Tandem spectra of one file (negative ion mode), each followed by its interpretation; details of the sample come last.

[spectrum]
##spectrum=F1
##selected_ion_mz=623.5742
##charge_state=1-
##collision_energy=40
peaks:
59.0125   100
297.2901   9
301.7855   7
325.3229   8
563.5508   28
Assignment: Ion formula probably C38H75N2O4-. Elutes at 416 s.

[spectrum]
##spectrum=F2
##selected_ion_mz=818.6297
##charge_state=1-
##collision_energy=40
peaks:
78.9579   15
168.0428   2
255.2332   3
281.2485   100 C18H33O2-
301.7978   4
309.2795   24 C20H37O2-
476.3492   2
494.3571   6
758.6074   50 C43H85NO7P-
Assignment: Tentatively the lipid PC O-36:1 (C44H88NO7P, [M+HCOO]-). (p = 0.61). Elutes at 416 s.

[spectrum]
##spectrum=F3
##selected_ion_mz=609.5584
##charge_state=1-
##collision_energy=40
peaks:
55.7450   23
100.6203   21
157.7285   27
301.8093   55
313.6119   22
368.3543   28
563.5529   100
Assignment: The ion is C37H73N2O4-. Much of the strong signal is not assigned to this ion. Elutes at 416 s.

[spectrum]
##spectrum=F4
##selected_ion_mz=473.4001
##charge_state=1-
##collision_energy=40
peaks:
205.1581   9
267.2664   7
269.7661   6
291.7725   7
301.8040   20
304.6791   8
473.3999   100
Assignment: Ion formula probably C31H53O3-. A better scan would help confirm this. Elutes at 417 s.

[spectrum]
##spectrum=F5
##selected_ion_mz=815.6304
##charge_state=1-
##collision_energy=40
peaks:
78.9579   29
199.1628   15
281.2491   100 C18H33O2-
758.6138   41
Assignment: Tentatively the lipid SM 38:2;O2 (C43H85N2O6P, [M+CH3COO]-). A better scan would help confirm this. (p = 0.67). Elutes at 417 s.

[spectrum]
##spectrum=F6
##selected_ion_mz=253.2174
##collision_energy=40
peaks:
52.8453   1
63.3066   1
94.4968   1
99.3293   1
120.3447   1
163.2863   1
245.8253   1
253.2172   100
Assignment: Ion formula probably C16H29O2-. A better scan would help confirm this. Elutes at 418 s.

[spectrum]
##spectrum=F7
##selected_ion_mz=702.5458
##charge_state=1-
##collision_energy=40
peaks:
59.0127   4
78.9580   13 O3P-
139.8665   4
214.1222   4
255.2329   100 C16H31O2-
283.2648   16 C18H35O2-
301.7941   20
464.3188   4
642.5806   6
702.5397   25 precursor
Assignment: Tentatively the lipid PE O-34:1 (C39H78NO7P, [M-H]-). (p = 0.63). Elutes at 418 s.

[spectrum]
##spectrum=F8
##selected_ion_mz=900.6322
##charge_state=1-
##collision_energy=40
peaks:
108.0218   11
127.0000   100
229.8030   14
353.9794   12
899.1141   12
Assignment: Ion formula probably C47H92NNaO11P-. This ion alone may not settle the call. Elutes at 419 s.

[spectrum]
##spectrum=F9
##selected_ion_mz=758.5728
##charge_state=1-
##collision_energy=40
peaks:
78.9578   14
91.0885   4
281.2486   100 C18H33O2-
283.2627   7
295.2639   30 C19H35O2-
301.7902   24
309.2796   15 C20H37O2-
494.3650   5
688.2028   5
Assignment: Ion C42H81NO8P-, likely [M-H]- of C42H82NO8P; structure open. Class: Glycerophospholipids. (p = 0.93). Elutes at 419 s.

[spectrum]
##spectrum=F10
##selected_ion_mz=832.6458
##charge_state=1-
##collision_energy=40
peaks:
59.0125   26
78.9579   16
168.0427   3
253.2180   3
281.2486   100 C18H33O2-
301.7935   2
309.2801   24 C20H37O2-
476.3493   2
494.3636   5
758.6076   52 C43H85NO7P-
Assignment: Tentatively the lipid PC O-36:1 (C44H88NO7P, [M+CH3COO]-). (p = 0.54). Elutes at 419 s.

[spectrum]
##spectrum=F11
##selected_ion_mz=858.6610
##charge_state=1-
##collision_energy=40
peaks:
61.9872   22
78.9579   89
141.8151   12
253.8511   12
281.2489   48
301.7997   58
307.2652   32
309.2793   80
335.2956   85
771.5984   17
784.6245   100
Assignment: The ion is C48H93NO9P-. Elutes at 420 s.

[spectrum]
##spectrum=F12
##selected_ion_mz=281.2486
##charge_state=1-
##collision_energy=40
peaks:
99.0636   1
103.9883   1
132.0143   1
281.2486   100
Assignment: Ion formula probably C18H33O2-. A better scan would help confirm this. Elutes at 422 s.

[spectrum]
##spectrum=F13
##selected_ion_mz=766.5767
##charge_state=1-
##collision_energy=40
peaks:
77.8703   10
78.9579   31
89.8869   11
301.7986   100
319.2642   92 C21H35O2-
333.2794   52 C22H37O2-
766.5750   30 precursor
Assignment: Ion formula probably C44H81NO7P-. A better scan would help confirm this. (p = 0.70). Elutes at 422 s.

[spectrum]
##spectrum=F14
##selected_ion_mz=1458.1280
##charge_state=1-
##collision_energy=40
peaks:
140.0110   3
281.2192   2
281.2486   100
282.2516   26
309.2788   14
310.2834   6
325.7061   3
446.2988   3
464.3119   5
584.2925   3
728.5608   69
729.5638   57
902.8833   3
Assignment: Ion formula probably C82H159N2O14P2-. This ion alone may not settle the call. Much of the strong signal is not assigned to this ion. Elutes at 422 s.

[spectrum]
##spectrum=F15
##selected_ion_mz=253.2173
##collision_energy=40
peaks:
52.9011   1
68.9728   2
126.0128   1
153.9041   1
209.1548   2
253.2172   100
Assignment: Ion formula probably C16H29O2-. A better scan would help confirm this. Elutes at 422 s.

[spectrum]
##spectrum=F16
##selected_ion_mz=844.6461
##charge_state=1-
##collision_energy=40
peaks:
75.8855   8
77.0574   8
78.9578   56
150.8433   7
152.9953   25 C3H6O5P-
268.8004   8
280.8386   8
281.2500   23
301.7990   39
307.2645   53 C20H35O2-
309.2805   22 C20H37O2-
335.2960   100 C22H39O2-
339.3270   14 C22H43O2-
367.3605   11
503.3554   8
757.5733   23 C43H82O8P-
784.6265   77
Assignment: Tentatively the lipid PC O-38:2 (C46H90NO7P, [M+HCOO]-). (p = 0.63). Elutes at 422 s.

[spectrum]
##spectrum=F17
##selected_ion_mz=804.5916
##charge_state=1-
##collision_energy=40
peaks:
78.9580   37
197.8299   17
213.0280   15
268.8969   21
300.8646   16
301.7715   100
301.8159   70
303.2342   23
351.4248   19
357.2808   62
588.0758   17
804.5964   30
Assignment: Ion formula probably C47H83NO7P-. A better scan would help confirm this. Much of the strong signal is not assigned to this ion. Elutes at 423 s.

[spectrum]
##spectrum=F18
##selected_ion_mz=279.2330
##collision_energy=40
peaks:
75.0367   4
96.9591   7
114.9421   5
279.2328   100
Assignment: The ion is C18H31O2-. Possibly formed in the source. Elutes at 424 s.

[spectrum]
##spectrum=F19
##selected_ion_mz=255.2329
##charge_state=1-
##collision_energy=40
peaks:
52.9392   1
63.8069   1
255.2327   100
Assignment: Ion formula probably C16H31O2-. A better scan would help confirm this. Elutes at 424 s.

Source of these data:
Source: Homo sapiens; Rickettsia parkeri
Mass spectrometer: Thermo Q Exactive HF hybrid Orbitrap
This injection: material: A549 cells; treatment: Rickettsia parkeri infection; time: 4 days; strain: A549
Project: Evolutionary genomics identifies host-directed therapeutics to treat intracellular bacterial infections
